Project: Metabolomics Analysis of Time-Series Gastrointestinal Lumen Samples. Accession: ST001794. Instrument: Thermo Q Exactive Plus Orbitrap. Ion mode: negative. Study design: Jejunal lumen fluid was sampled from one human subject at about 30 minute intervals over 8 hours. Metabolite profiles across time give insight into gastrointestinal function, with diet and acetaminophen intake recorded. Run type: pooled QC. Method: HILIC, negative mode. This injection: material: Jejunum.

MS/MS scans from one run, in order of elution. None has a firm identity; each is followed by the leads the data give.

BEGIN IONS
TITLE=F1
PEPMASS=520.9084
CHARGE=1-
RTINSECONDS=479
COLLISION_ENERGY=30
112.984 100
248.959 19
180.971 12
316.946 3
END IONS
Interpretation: Likely inorganic or metal-containing ion. Confidence 0.80.

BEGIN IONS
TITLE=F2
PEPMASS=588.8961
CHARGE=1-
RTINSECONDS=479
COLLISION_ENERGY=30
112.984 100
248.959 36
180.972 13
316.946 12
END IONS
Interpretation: Likely inorganic or metal-containing ion. Confidence 0.80.

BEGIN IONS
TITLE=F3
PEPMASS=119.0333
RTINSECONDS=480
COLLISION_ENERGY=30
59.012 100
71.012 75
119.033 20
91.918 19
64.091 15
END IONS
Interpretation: Ion formula probably C4H7O4-. Confidence 0.51.
Peak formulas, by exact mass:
  59.012: C2H3O2- loss of C2H4O2
  71.012: C3H3O2- loss of CH4O2
  119.033: precursor

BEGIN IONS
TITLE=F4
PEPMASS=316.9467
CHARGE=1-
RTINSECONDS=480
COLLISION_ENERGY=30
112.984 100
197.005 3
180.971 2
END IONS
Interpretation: Reads as salt cluster ion (C5H5O10Na4-). Confidence 0.89.

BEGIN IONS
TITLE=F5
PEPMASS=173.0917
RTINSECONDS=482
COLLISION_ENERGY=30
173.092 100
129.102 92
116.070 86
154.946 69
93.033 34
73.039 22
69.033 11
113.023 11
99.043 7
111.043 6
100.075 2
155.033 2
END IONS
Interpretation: [M-H]- of C7H14N2O3; a weak lead is Gly-Val, CC(C)C(NC(=O)CN)C(=O)O or something close to it. Confidence 0.56. The spectrum may be mixed.
Structure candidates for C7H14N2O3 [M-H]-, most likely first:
  Gly-Val, CC(C)C(NC(=O)CN)C(=O)O, p=0.23
  Glycylnorvaline, CCCC(NC(=O)CN)C(=O)O, p=0.04
  none of these, p=0.73
Peak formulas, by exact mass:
  69.033: C4H5O-
  73.039: C2H5N2O-
  93.033: C6H5O- loss of CH8N2O2
  99.043: C5H7O2- loss of C2H6N2O
  111.043: C6H7O2- loss of CH6N2O
  113.023: C5H5O3- loss of C2H8N2
  116.070: C5H10NO2- loss of C2H3NO
  129.102: C6H13N2O- loss of CO2
  173.092: precursor

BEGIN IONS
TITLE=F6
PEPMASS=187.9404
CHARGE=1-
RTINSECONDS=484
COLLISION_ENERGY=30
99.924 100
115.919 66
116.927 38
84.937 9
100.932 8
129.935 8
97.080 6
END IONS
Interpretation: Likely inorganic or metal-containing ion. Confidence 0.80.

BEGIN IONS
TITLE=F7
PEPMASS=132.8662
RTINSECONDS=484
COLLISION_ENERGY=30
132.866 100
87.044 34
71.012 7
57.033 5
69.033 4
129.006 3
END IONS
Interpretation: Unknown. The spectrum may be mixed.

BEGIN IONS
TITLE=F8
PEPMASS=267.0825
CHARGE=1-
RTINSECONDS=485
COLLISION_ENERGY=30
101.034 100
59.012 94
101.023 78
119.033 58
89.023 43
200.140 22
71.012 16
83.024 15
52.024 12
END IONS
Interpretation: [M+HCOO]- of C7H14N2O6; a weak lead is 2-(carbamoylamino)-2-deoxy-galactopyranose, NC(=O)NC1C(O)OC(CO)C(O)C1O or something close to it. Confidence 0.51.
Structure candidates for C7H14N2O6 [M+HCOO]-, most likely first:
  2-(carbamoylamino)-2-deoxy-galactopyranose, NC(=O)NC1C(O)OC(CO)C(O)C1O, p=0.25
  Antibiotic SF 1933, NC(=O)NC(C=O)C(O)C(O)C(O)CO, p=0.14
  NC(=O)NC1OC(CO)C(O)C(O)C1O, p=0.07
  NC(=O)C1(O)OC(CO)C(O)C(O)C1N, p=0.05
  none of these, p=0.49
Peak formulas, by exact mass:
  59.012: C2H3O2-
  71.012: C3H3O2-
  83.024: C3H3N2O-
  89.023: C3H5O3-
  101.023: C4H5O3-
  101.034: C3H5N2O2-
  119.033: C4H7O4-

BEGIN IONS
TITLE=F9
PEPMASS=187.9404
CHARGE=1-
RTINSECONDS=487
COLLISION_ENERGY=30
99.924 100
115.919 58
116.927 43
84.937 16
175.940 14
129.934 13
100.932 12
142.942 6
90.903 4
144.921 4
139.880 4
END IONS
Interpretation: Likely inorganic or metal-containing ion. Confidence 0.80.

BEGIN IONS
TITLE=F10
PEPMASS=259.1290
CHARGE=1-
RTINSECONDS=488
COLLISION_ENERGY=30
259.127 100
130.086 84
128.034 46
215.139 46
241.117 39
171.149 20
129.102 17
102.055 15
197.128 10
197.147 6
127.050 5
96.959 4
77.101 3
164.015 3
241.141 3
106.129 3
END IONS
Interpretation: [M-H]- of C11H20N2O5; a weak lead is Leu-Glu, CC(C)CC(N)C(=O)NC(CCC(=O)O)C(=O)O or something close to it. Confidence 0.69.
Structure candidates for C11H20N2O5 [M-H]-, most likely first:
  Leu-Glu, CC(C)CC(N)C(=O)NC(CCC(=O)O)C(=O)O, p=0.10
  Isoleucylglutamate, CCC(C)C(N)C(=O)NC(CCC(=O)O)C(=O)O, p=0.07
  none of these, p=0.83
Peak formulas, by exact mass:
  102.055: C4H8NO2-
  127.050: C5H7N2O2-
  128.034: C5H6NO3-
  129.102: C6H13N2O-
  130.086: C6H12NO2-
  171.149: C9H19N2O- loss of C2O4
  197.128: C10H17N2O2- loss of CH2O3
  215.139: C10H19N2O3- loss of CO2
  241.117: C11H17N2O4- loss of H2O
  259.127: precursor

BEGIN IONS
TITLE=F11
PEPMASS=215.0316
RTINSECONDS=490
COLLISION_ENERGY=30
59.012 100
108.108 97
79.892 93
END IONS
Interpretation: Ion formula probably C5H12O7P-.

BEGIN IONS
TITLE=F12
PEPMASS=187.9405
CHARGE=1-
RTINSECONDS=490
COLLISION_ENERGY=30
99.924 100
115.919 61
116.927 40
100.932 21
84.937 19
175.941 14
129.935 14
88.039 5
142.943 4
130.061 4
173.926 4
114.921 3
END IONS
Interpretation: Likely inorganic or metal-containing ion. Confidence 0.80.

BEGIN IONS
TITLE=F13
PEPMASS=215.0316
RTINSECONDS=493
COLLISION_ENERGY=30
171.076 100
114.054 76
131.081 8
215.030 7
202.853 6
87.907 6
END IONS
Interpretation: Ion formula probably C5H12O7P-.

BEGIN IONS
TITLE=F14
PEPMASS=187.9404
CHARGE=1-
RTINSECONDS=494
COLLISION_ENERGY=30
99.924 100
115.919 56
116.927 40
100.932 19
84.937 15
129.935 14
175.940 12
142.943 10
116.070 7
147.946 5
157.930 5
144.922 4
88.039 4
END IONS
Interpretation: Likely inorganic or metal-containing ion. Confidence 0.80.

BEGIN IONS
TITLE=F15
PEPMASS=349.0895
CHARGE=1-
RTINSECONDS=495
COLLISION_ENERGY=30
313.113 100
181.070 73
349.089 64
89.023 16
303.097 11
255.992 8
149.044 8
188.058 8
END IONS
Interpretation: Formula candidates: C11H22ClO10- (score 0.17, explains 82%). Precursor loses HCl to 313.113. Small ions: 89.023 C3H5O3-.
